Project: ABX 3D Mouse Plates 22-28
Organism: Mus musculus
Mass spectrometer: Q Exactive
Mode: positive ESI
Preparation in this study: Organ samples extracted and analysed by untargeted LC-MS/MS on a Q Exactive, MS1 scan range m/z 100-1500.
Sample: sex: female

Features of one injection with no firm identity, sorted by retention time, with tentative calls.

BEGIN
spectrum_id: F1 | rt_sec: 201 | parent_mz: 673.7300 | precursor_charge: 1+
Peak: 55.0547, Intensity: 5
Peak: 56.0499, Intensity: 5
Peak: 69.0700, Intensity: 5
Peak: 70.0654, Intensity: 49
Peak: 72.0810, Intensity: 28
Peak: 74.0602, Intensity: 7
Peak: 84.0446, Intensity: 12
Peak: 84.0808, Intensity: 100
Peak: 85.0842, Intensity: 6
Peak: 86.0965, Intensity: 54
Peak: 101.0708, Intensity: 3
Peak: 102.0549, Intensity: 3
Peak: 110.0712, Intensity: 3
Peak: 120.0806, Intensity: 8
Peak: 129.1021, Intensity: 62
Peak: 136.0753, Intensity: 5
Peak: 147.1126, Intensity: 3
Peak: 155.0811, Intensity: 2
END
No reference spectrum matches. Formula: undetermined. By mass alone: 129.1021 C6H13N2O+, 120.0806 C8H10N+, 86.0965 C5H12N+, 84.0808 C5H10N+, 84.0446 C4H6NO+, 74.0602 C3H8NO+, 72.0810 C4H10N+, 70.0654 C4H8N+, 69.0700 C5H9+, 56.0499 C3H6N+, 55.0547 C4H7+. Possible markers: 86.0965 (leucine or isoleucine immonium), 84.0808 (lysine or pipecolate immonium), 70.0654 (proline immonium).

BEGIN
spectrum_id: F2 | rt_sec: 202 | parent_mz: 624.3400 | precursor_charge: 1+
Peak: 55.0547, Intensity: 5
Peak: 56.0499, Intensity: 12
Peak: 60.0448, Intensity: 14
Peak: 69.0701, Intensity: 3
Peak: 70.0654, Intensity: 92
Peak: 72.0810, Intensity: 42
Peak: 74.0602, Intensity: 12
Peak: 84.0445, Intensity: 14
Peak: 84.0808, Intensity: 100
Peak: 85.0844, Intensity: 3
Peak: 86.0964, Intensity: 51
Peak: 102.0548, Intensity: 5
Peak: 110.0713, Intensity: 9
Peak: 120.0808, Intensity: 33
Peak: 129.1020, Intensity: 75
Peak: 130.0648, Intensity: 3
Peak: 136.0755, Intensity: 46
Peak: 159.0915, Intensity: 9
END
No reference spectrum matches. Formula: undetermined. By mass alone: 159.0915 C10H11N2+, 136.0755 C8H10NO+, 129.1020 C6H13N2O+, 120.0808 C8H10N+, 110.0713 C5H8N3+, 102.0548 C4H8NO2+, 86.0964 C5H12N+, 84.0808 C5H10N+, 84.0445 C4H6NO+, 74.0602 C3H8NO+, 72.0810 C4H10N+, 70.0654 C4H8N+, 60.0448 C2H6NO+, 56.0499 C3H6N+, 55.0547 C4H7+. Possible markers: 136.0755 (tyrosine immonium), 120.0808 (phenylalanine immonium), 84.0808 (lysine or pipecolate immonium).

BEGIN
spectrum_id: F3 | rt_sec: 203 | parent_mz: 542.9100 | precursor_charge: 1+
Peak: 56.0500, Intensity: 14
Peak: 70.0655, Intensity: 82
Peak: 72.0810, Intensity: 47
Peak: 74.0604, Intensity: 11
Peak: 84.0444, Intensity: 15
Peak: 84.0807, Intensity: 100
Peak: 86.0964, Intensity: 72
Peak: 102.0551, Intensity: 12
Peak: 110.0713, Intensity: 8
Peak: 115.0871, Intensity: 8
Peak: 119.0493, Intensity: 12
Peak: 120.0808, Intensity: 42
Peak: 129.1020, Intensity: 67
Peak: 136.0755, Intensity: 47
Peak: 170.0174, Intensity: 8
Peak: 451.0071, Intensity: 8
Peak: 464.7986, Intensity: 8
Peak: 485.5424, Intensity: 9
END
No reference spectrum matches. Formula: undetermined. By mass alone: 136.0755 C8H10NO+, 129.1020 C6H13N2O+, 120.0808 C8H10N+, 115.0871 C5H11N2O+, 110.0713 C5H8N3+, 102.0551 C4H8NO2+, 86.0964 C5H12N+, 84.0807 C5H10N+, 84.0444 C4H6NO+, 74.0604 C3H8NO+, 72.0810 C4H10N+, 70.0655 C4H8N+, 56.0500 C3H6N+. Possible markers: 136.0755 (tyrosine immonium), 120.0808 (phenylalanine immonium), 86.0964 (leucine or isoleucine immonium).

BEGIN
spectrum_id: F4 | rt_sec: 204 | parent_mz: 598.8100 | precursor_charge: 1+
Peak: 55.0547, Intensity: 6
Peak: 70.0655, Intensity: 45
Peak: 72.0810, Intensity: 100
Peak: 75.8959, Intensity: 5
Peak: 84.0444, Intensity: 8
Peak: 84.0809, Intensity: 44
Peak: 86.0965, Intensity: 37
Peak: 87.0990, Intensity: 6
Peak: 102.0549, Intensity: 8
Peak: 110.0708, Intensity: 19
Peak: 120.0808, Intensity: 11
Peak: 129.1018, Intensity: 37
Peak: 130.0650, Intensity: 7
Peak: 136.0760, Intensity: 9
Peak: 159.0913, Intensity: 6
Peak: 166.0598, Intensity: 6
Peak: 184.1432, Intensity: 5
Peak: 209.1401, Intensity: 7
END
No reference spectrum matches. Formula: undetermined. By mass alone: 159.0913 C10H11N2+, 136.0760 C8H10NO+, 130.0650 C9H8N+, 120.0808 C8H10N+, 110.0708 C5H8N3+, 102.0549 C4H8NO2+, 86.0965 C5H12N+, 84.0809 C5H10N+, 84.0444 C4H6NO+, 72.0810 C4H10N+, 70.0655 C4H8N+, 55.0547 C4H7+. Possible markers: 110.0708 (histidine immonium), 86.0965 (leucine or isoleucine immonium), 84.0809 (lysine or pipecolate immonium).

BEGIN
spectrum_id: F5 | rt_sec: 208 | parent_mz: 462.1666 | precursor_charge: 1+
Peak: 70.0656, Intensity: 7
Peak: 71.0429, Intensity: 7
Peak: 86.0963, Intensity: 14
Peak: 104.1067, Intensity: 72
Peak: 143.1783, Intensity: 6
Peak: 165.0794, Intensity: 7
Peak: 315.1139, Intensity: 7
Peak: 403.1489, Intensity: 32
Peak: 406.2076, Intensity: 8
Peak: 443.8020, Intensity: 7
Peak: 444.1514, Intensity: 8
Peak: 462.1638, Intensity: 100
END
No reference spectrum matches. Formula: undetermined. By mass alone: 104.1067 C5H14NO+, 86.0963 C5H12N+, 70.0656 C4H8N+. Possible markers: 104.1067 (choline), 86.0963 (leucine or isoleucine immonium).

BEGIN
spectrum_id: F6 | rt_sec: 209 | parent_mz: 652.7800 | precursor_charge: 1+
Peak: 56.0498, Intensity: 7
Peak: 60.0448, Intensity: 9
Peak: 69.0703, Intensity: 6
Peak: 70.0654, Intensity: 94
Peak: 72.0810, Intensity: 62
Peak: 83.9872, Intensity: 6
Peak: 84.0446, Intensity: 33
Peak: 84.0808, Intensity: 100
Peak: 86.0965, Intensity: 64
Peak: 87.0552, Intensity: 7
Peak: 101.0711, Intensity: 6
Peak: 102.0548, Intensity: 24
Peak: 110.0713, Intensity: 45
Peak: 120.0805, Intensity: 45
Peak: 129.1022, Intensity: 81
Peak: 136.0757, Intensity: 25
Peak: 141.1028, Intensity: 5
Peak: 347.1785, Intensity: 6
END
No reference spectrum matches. Formula: undetermined. By mass alone: 136.0757 C8H10NO+, 129.1022 C6H13N2O+, 120.0805 C8H10N+, 110.0713 C5H8N3+, 102.0548 C4H8NO2+, 101.0711 C4H9N2O+, 87.0552 C3H7N2O+, 86.0965 C5H12N+, 84.0808 C5H10N+, 84.0446 C4H6NO+, 72.0810 C4H10N+, 70.0654 C4H8N+, 69.0703 C5H9+, 60.0448 C2H6NO+, 56.0498 C3H6N+. Possible markers: 136.0757 (tyrosine immonium), 120.0805 (phenylalanine immonium), 110.0713 (histidine immonium).

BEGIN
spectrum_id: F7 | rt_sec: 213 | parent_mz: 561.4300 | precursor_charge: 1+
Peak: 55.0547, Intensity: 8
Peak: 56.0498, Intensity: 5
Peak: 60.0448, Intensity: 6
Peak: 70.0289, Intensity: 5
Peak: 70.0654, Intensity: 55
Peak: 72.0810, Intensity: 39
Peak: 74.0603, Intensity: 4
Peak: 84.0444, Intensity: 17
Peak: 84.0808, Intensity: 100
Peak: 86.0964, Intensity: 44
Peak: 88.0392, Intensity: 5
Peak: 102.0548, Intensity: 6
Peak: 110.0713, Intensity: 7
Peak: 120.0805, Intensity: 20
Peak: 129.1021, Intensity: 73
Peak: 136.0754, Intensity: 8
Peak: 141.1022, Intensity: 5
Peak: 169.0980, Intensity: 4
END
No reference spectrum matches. Formula: undetermined. By mass alone: 141.1022 C7H13N2O+, 136.0754 C8H10NO+, 129.1021 C6H13N2O+, 120.0805 C8H10N+, 110.0713 C5H8N3+, 102.0548 C4H8NO2+, 86.0964 C5H12N+, 84.0808 C5H10N+, 84.0444 C4H6NO+, 72.0810 C4H10N+, 70.0654 C4H8N+, 70.0289 C3H4NO+, 60.0448 C2H6NO+, 56.0498 C3H6N+, 55.0547 C4H7+. Possible markers: 120.0805 (phenylalanine immonium), 86.0964 (leucine or isoleucine immonium), 84.0808 (lysine or pipecolate immonium).

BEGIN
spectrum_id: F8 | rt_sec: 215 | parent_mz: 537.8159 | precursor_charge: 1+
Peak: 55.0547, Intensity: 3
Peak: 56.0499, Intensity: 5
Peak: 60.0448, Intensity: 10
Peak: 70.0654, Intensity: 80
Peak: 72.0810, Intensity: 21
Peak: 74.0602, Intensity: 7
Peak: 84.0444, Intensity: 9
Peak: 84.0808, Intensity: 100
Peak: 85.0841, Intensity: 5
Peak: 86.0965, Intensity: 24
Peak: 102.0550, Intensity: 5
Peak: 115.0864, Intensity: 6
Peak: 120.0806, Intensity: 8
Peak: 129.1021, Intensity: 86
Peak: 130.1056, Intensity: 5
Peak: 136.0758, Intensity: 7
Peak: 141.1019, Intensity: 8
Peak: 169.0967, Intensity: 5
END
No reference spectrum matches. Formula: undetermined. By mass alone: 141.1019 C7H13N2O+, 136.0758 C8H10NO+, 129.1021 C6H13N2O+, 120.0806 C8H10N+, 115.0864 C5H11N2O+, 102.0550 C4H8NO2+, 86.0965 C5H12N+, 84.0808 C5H10N+, 84.0444 C4H6NO+, 74.0602 C3H8NO+, 72.0810 C4H10N+, 70.0654 C4H8N+, 60.0448 C2H6NO+, 56.0499 C3H6N+. Possible markers: 86.0965 (leucine or isoleucine immonium), 84.0808 (lysine or pipecolate immonium), 70.0654 (proline immonium).
